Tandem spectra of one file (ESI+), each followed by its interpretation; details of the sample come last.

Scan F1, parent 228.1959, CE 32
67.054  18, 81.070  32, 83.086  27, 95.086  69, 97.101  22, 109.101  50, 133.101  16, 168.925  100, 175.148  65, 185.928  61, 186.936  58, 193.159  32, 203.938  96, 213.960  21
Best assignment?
Composition C13H26NO2+; not identified further. The spectrum may be mixed. It comes off at 11.8 min.

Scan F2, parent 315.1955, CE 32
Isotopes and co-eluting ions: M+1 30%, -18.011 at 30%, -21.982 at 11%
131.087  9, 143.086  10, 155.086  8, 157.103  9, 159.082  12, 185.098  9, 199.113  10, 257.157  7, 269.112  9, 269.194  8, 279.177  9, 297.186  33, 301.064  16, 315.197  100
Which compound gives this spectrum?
Composition C20H27O3+; not identified further. This scan alone may not settle the call. It comes off at 11.8 min.

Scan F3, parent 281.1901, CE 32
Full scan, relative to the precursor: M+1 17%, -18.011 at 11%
167.087  3 C13H11+, 169.101  6 C13H13+, 171.118  3, 181.102  5 C14H13+, 183.117  7 C14H15+, 197.134  4, 199.113  4 C14H15O+, 207.119  3, 221.134  4, 237.164  4 C18H21+, 250.178  11, 253.195  3 C19H25+, 263.180  19 C20H23+, 281.190  100 precursor
What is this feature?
A weak lead: FA 20:7, C20H26O2, [M+H-H2O]+. Estimated probability 0.50. It comes off at 11.8 min.

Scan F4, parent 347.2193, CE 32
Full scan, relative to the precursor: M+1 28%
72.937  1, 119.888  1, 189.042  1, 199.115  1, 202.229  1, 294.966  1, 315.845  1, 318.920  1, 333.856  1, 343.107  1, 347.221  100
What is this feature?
Composition C19H32NaO4+; not identified further. Another ion of the same compound would help confirm this. It comes off at 11.8 min.

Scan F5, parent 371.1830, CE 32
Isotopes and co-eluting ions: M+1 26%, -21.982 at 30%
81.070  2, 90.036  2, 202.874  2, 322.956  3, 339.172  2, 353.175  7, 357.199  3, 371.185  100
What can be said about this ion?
Best ion formula, uncertain: C20H28NaO5+. This scan alone may not settle the call. It comes off at 11.8 min.

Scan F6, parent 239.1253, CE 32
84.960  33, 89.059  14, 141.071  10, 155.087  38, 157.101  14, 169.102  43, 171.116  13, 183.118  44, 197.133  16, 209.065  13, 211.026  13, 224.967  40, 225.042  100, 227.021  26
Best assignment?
Reads as siloxane background ion. This scan alone may not settle the call. Estimated probability 0.93. The spectrum may be mixed. It comes off at 11.8 min.

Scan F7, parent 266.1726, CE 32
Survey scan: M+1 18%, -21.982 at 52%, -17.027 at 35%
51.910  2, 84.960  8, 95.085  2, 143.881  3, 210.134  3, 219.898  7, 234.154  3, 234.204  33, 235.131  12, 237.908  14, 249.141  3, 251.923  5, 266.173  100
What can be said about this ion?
Composition C13H25NNaO3+; not identified further. Another ion of the same compound would help confirm this. It comes off at 11.8 min.

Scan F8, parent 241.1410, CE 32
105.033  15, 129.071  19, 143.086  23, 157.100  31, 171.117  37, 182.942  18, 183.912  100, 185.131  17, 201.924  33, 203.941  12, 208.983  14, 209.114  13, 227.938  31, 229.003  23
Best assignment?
No annotation. The spectrum may be mixed. It comes off at 11.8 min.

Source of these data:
MS platform: Thermo Q Exactive HF-X Orbitrap
Run details: run type: pooled QC; chromatography: Reversed phase; Acquity UPLC HSS T3 C18 (100 x 2.1mm, 1.8um); material: Seminal plasma
Dataset: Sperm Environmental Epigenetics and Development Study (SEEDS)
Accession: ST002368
